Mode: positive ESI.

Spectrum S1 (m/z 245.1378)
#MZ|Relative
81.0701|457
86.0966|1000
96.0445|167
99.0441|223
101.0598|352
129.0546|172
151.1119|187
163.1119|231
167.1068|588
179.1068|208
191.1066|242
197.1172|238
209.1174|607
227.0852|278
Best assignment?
Mass differences fit 2 H2O to 209.1174, 3 H2O to 191.1066. Low-mass fragments fit 86.0966 C5H12N+, 81.0701 C6H9+. Commonly read as 86.0966 (leucine or isoleucine immonium), though other structures fit. No confident formula. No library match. Retention time: 1.9 min.

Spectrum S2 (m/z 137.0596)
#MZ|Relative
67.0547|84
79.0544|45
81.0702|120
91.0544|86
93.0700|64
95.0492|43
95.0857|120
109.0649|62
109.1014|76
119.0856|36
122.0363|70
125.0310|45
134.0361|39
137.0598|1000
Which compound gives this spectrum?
The ion is C8H9O2+. Possibly formed in the source. Estimated probability 1.00. Retention time: 2.1 min.
Peak assignments: 67.0547 C5H7+ (loss of C3H2O2); 79.0544 C6H7+ (loss of C2H2O2); 81.0702 C6H9+ (loss of C2O2); 91.0544 C7H7+ (loss of CH2O2); 93.0700 C7H9+ (loss of CO2); 95.0492 C6H7O+ (loss of C2H2O); 109.0649 C7H9O+ (loss of CO); 122.0363 C7H6O2+•; 137.0598 precursor

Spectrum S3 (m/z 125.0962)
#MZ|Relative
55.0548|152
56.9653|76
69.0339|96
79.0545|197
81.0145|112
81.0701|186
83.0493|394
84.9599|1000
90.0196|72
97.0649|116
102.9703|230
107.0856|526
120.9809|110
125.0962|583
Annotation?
Likely formula C8H12O ([M+H]+, ion C8H13O+). Estimated probability 0.75. Retention time: 2.0 min.
Peak assignments: 55.0548 C4H7+ (loss of C4H6O); 69.0339 C4H5O+ (loss of C4H8); 79.0545 C6H7+ (loss of C2H6O); 81.0701 C6H9+ (loss of C2H4O); 83.0493 C5H7O+ (loss of C3H6); 97.0649 C6H9O+ (loss of C2H4); 107.0856 C8H11+ (loss of H2O)

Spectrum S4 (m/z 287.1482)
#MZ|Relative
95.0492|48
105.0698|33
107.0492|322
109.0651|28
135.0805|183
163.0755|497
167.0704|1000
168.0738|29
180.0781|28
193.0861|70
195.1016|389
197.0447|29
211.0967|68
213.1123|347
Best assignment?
Likely formula C14H22O6 ([M+H]+, ion C14H23O6+). Estimated probability 0.86. Retention time: 2.0 min.
Candidates for C14H22O6 [M+H]+, with the chance of each: COc1cc(CCCO)cc(OC)c1OC(CO)CO 0.14; not listed 0.86
Peak assignments: 95.0492 C6H7O+; 107.0492 C7H7O+; 135.0805 C9H11O+; 167.0704 C9H11O3+; 193.0861 C11H13O3+ (loss of C3H10O3); 195.1016 C11H15O3+ (loss of C3H8O3); 211.0967 C11H15O4+ (loss of C3H8O2); 213.1123 C11H17O4+ (loss of C3H6O2)

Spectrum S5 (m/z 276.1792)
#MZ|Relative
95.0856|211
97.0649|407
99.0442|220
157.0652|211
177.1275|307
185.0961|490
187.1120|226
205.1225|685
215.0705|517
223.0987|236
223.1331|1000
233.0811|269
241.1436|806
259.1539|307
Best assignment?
Tentative composition C13H26NO5+. Estimated probability 0.53. Retention time: 2.1 min.
Peak assignments: 95.0856 C7H11+; 97.0649 C6H9O+; 99.0442 C5H7O2+; 177.1275 C12H17O+ (loss of CH9NO4); 187.1120 C13H15O+ (loss of H11NO4); 205.1225 C13H17O2+ (loss of H9NO3); 223.1331 C13H19O3+ (loss of 2 H2O + NH3); 241.1436 C13H21O4+ (loss of H2O + NH3); 259.1539 C13H23O5+ (loss of NH3)

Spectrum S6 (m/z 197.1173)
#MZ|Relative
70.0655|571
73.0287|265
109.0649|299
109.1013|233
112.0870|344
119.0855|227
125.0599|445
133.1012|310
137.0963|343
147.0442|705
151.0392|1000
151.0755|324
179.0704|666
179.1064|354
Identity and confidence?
Mass differences fit H2O to 179.1064, C2H6O to 151.0755, C2H4O2 to 137.0963. Low-mass fragments fit 137.0963 C9H13O+, 125.0599 C7H9O2+, 119.0855 C9H11+, 109.1013 C8H13+, 73.0287 C3H5O2+. No confident formula. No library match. Retention time: 2.0 min.

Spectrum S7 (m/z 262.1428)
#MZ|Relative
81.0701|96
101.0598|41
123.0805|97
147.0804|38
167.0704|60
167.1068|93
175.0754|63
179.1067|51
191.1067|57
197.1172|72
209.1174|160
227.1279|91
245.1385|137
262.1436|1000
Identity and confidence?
Tentative composition C15H20NO3+. Estimated probability 0.72. Retention time: 2.0 min.
Peak assignments: 81.0701 C6H9+; 101.0598 C5H9O2+; 147.0804 C10H11O+; 167.0704 C9H11O3+ (loss of C6H9N); 167.1068 C10H15O2+ (loss of C5H5NO); 175.0754 C11H11O2+ (loss of C4H9NO); 179.1067 C11H15O2+ (loss of C4H5NO); 191.1067 C12H15O2+ (loss of C3H5NO); 197.1172 C11H17O3+ (loss of C4H3N); 209.1174 C12H17O3+ (loss of C3H3N); 262.1436 precursor

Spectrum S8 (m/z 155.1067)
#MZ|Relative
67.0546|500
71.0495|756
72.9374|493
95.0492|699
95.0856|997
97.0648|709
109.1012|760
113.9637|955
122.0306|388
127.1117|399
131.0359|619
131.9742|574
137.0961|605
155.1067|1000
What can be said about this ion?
Mass differences fit H2O to 137.0961, CO to 127.1117, CH2O2 to 109.1012, C2H4O2 to 95.0856. Low-mass fragments fit 109.1012 C8H13+, 95.0856 C7H11+, 71.0495 C4H7O+, 67.0546 C5H7+. No confident formula. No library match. Retention time: 2.1 min.

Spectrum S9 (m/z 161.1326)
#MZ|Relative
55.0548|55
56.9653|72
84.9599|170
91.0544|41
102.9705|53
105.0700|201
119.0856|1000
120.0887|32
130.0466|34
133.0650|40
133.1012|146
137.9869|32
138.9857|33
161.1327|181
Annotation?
The ion is C12H17+. A better scan would help confirm this. Estimated probability 0.96. Retention time: 2.0 min.
Peak assignments: 55.0548 C4H7+; 91.0544 C7H7+ (loss of C5H10); 105.0700 C8H9+ (loss of C4H8); 119.0856 C9H11+ (loss of C3H6); 161.1327 precursor

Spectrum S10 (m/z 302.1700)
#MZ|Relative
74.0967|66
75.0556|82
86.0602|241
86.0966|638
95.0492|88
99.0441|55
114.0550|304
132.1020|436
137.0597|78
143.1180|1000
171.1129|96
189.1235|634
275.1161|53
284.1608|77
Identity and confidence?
Likely formula C13H23N3O5 ([M+H]+, ion C13H24N3O5+). Estimated probability 0.73. Retention time: 1.9 min.
Peak assignments: 74.0967 C4H12N+; 75.0556 C2H7N2O+; 86.0602 C4H8NO+; 86.0966 C5H12N+; 95.0492 C6H7O+; 99.0441 C5H7O2+; 114.0550 C5H8NO2+; 132.1020 C6H14NO2+; 137.0597 C8H9O2+; 143.1180 C7H15N2O+; 171.1129 C8H15N2O2+; 189.1235 C8H17N2O3+; 284.1608 C13H22N3O4+ (loss of H2O)

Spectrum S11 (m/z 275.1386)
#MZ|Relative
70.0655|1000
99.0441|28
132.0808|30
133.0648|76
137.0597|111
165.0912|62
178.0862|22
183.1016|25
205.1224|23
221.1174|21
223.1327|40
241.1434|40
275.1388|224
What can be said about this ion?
Likely formula C15H18N2O3 ([M+H]+, ion C15H19N2O3+). A better scan would help confirm this. Estimated probability 0.88. Retention time: 2.0 min.
Candidates for C15H18N2O3 [M+H]+, with the chance of each: O=C(O)C1Cc2ccccc2CN1C(=O)C1CCCN1 0.26; O=C(NC1(C(=O)O)Cc2ccccc2C1)C1CCCN1 (in silico) 0.04; O=C(O)C1c2ccccc2CCN1C(=O)C1CCCN1 0.03; not listed 0.67
Peak assignments: 70.0655 C4H8N+; 133.0648 C9H9O+; 137.0597 C8H9O2+; 165.0912 C10H13O2+; 275.1388 precursor

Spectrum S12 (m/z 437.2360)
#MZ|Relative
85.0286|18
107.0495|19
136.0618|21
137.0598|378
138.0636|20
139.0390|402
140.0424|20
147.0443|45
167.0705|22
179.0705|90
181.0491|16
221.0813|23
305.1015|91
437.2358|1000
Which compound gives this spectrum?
Likely Nonaethylene glycol, OCCOCCOCCOCCOCCOCCOCCOCCOCCO (C18H38O10, [M+Na]+). Another ion of the same compound would help confirm this. Estimated probability 0.82. Retention time: 2.1 min.
Peak assignments: 85.0286 C4H5O2+; 107.0495 C7H7O+; 137.0598 C8H9O2+; 139.0390 C7H7O3+; 147.0443 C9H7O2+; 167.0705 C9H11O3+; 179.0705 C10H11O3+; 221.0813 C12H13O4+; 437.2358 precursor

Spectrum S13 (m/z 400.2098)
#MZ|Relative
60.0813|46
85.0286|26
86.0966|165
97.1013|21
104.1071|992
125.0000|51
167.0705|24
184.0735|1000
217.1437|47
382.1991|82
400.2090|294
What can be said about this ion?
A weak lead: LPC 8:0;O, C16H34NO8P, [M+H]+. Estimated probability 0.62. Retention time: 1.9 min.
Peak assignments: 60.0813 C3H10N+; 86.0966 C5H12N+; 104.1071 C5H14NO+; 125.0000 C2H6O4P+; 184.0735 C5H15NO4P+; 217.1437 C11H21O4+; 382.1991 C16H33NO7P+ (loss of H2O); 400.2090 precursor

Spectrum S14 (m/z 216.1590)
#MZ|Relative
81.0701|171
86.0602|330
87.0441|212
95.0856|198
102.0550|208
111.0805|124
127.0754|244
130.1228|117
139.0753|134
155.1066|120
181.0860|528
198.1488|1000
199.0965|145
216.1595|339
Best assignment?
Likely formula C11H21NO3 ([M+H]+, ion C11H22NO3+). Estimated probability 0.89. Retention time: 2.0 min.
Peak assignments: 81.0701 C6H9+; 86.0602 C4H8NO+; 87.0441 C4H7O2+; 95.0856 C7H11+; 102.0550 C4H8NO2+; 111.0805 C7H11O+; 127.0754 C7H11O2+ (loss of C4H11NO); 130.1228 C7H16NO+ (loss of C4H6O2); 139.0753 C8H11O2+ (loss of C3H11NO); 155.1066 C9H15O2+ (loss of C2H7NO); 198.1488 C11H20NO2+ (loss of H2O); 216.1595 precursor

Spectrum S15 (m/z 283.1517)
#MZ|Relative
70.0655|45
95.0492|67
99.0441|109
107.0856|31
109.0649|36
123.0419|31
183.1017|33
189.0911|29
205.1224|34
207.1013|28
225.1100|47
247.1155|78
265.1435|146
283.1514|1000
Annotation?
Low-mass fragments fit 107.0856 C8H11+, 70.0655 C4H8N+. Commonly read as 70.0655 (proline immonium), though other structures fit. No confident formula. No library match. Retention time: 1.9 min.

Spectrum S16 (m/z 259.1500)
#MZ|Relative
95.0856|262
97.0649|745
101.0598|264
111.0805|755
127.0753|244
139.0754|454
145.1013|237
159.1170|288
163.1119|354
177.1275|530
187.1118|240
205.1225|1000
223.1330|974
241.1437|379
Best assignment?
Low-mass fragments fit 159.1170 C12H15+, 145.1013 C11H13+, 95.0856 C7H11+. No confident formula. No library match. Retention time: 2.1 min.

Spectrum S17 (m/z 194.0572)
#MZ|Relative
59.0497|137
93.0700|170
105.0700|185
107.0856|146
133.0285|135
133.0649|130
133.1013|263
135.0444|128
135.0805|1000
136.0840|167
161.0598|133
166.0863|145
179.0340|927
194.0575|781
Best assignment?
Probably not a sample metabolite as such: calcium adduct ion, CaC5H13N3ONa+. Estimated probability 0.57. Retention time: 1.8 min.

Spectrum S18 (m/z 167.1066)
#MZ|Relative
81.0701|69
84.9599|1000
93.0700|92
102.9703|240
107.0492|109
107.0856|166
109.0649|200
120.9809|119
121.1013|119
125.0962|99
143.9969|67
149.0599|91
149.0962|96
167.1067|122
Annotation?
Likely formula C10H14O2 ([M+H]+, ion C10H15O2+). Some main peaks are unassigned, so the spectrum may be mixed. Retention time: 2.1 min.

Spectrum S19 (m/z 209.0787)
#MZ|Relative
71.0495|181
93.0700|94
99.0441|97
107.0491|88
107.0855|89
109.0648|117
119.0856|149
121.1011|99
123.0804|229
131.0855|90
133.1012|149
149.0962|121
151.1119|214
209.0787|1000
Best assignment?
Low-mass fragments fit 107.0855 C8H11+, 93.0700 C7H9+, 71.0495 C4H7O+. No confident formula. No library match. Retention time: 2.1 min.

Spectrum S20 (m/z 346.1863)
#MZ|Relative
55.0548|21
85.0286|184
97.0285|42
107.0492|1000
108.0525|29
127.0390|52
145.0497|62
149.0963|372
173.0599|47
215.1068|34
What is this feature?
[M+NH4]+ of C16H24O7; probably Rhododendrin, CC(CCc1ccc(O)cc1)OC1OC(CO)C(O)C(O)C1O or a near isomer. Estimated probability 0.70. Retention time: 2.1 min.
Candidates for C16H24O7 [M+NH4]+, with the chance of each: Rhododendrin, CC(CCc1ccc(O)cc1)OC1OC(CO)C(O)C(O)C1O 0.70; CC(O)CCc1ccc(OC2OC(CO)C(O)C(O)C2O)cc1 0.06; not listed 0.24
Peak assignments: 85.0286 C4H5O2+; 97.0285 C5H5O2+; 107.0492 C7H7O+; 127.0390 C6H7O3+; 145.0497 C6H9O4+; 149.0963 C10H13O+; 173.0599 C11H9O2+

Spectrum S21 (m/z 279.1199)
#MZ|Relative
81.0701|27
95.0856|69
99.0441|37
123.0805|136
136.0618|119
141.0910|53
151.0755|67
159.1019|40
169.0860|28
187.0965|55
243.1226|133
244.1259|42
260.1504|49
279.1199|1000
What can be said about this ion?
Likely formula C13H20O5 ([M+Na]+, ion C13H20NaO5+). Estimated probability 0.90. Retention time: 2.0 min.
Peak assignments: 81.0701 C6H9+; 95.0856 C7H11+; 99.0441 C5H7O2+; 141.0910 C8H13O2+; 151.0755 C9H11O2+; 159.1019 C8H15O3+; 169.0860 C9H13O3+; 187.0965 C9H15O4+ (loss of C4H5NaO); 243.1226 C12H19O5+ (loss of CHNa); 279.1199 precursor

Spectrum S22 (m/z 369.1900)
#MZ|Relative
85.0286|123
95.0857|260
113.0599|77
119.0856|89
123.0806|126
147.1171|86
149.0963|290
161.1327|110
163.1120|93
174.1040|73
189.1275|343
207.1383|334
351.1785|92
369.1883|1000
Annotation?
Mass differences fit H2O to 351.1785, C6H10O5 to 207.1383, C6H12O6 to 189.1275. Low-mass fragments fit 163.1120 C11H15O+, 161.1327 C12H17+, 149.0963 C10H13O+, 119.0856 C9H11+, 113.0599 C6H9O2+, 95.0857 C7H11+, 85.0286 C4H5O2+. No confident formula. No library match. Retention time: 1.9 min.

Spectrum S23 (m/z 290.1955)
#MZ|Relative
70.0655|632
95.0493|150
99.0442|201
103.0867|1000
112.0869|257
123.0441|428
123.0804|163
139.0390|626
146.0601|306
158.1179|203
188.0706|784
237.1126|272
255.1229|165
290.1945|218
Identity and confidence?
Tentative composition C14H28NO5+. A better scan would help confirm this. Estimated probability 0.75. Retention time: 1.9 min.
Peak assignments: 70.0655 C4H8N+; 95.0493 C6H7O+; 99.0442 C5H7O2+; 123.0441 C7H7O2+; 139.0390 C7H7O3+; 146.0601 C9H8NO+; 158.1179 C8H16NO2+; 290.1945 precursor

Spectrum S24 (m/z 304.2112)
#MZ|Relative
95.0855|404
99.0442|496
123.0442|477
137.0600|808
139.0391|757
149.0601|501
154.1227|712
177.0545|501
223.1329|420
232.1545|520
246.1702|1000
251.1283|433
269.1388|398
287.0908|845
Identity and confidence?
A weak lead: CAR 8:0;O, C15H29NO5, [M+H]+. A better scan would help confirm this. Estimated probability 0.62. Retention time: 2.0 min.
Peak assignments: 95.0855 C7H11+; 99.0442 C5H7O2+; 123.0442 C7H7O2+; 137.0600 C8H9O2+; 139.0391 C7H7O3+; 149.0601 C9H9O2+; 154.1227 C9H16NO+; 223.1329 C13H19O3+ (loss of C2H11NO2); 232.1545 C11H22NO4+ (loss of C4H8O); 246.1702 C12H24NO4+ (loss of C3H6O)

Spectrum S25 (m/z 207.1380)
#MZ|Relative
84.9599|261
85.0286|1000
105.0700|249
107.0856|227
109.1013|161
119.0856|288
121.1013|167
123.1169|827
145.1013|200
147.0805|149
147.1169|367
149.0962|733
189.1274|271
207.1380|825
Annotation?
Likely formula C13H18O2 ([M+H]+, ion C13H19O2+). Estimated probability 0.87. Retention time: 1.9 min.
Peak assignments: 85.0286 C4H5O2+; 105.0700 C8H9+; 107.0856 C8H11+; 109.1013 C8H13+ (loss of C5H6O2); 119.0856 C9H11+ (loss of C4H8O2); 123.1169 C9H15+ (loss of C4H4O2); 145.1013 C11H13+ (loss of C2H6O2); 147.0805 C10H11O+ (loss of C3H8O); 149.0962 C10H13O+ (loss of C3H6O); 189.1274 C13H17O+ (loss of H2O); 207.1380 precursor

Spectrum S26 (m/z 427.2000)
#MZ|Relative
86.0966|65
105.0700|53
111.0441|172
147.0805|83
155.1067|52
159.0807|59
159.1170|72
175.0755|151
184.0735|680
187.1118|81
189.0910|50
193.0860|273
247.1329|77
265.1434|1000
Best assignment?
Probably not a sample metabolite as such: calcium adduct ion, CaC18H33N3O6+. Estimated probability 0.51. Retention time: 2.1 min.

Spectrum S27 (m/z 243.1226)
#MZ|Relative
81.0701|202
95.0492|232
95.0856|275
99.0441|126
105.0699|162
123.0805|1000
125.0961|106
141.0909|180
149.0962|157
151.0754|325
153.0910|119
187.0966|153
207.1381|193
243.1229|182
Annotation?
Likely formula C12H18O5 ([M+H]+, ion C12H19O5+). Estimated probability 0.86. Retention time: 2.1 min.
Peak assignments: 81.0701 C6H9+; 95.0492 C6H7O+; 95.0856 C7H11+; 99.0441 C5H7O2+; 105.0699 C8H9+; 141.0909 C8H13O2+; 149.0962 C10H13O+ (loss of C2H6O4); 151.0754 C9H11O2+ (loss of C3H8O3); 153.0910 C9H13O2+ (loss of C3H6O3); 187.0966 C9H15O4+ (loss of C3H4O); 243.1229 precursor

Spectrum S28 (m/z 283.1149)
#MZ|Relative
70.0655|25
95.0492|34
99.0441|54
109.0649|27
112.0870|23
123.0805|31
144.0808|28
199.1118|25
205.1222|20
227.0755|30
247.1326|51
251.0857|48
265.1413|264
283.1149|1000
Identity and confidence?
The ion is C12H20NaO6+. Another ion of the same compound would help confirm this. Retention time: 2.1 min.

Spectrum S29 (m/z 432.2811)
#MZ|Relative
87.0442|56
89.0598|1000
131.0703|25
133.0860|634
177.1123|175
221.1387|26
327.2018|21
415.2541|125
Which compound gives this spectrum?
Likely Nonaethylene glycol, OCCOCCOCCOCCOCCOCCOCCOCCOCCO (C18H38O10, [M+NH4]+). Class: Organooxygen compounds. Estimated probability 0.88. Retention time: 2.1 min.
Candidates for C18H38O10 [M+NH4]+, with the chance of each: Nonaethylene glycol, OCCOCCOCCOCCOCCOCCOCCOCCOCCO 0.88; not listed 0.12
Peak assignments: 87.0442 C4H7O2+; 89.0598 C4H9O2+ (piece *CCOCCO); 177.1123 C8H17O4+ (piece *CCOCCOCCOCCO); 415.2541 C18H39O10+ (loss of NH3)

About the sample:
Sample origin: Homo sapiens
Mass spectrometer: Q Exactive
Run details: extract: ethanol-water (9:1); method: C18 positive ESI, Q Exactive; clinical group: healthy; material: feces
Project: Amerindians UrbanizationGradient
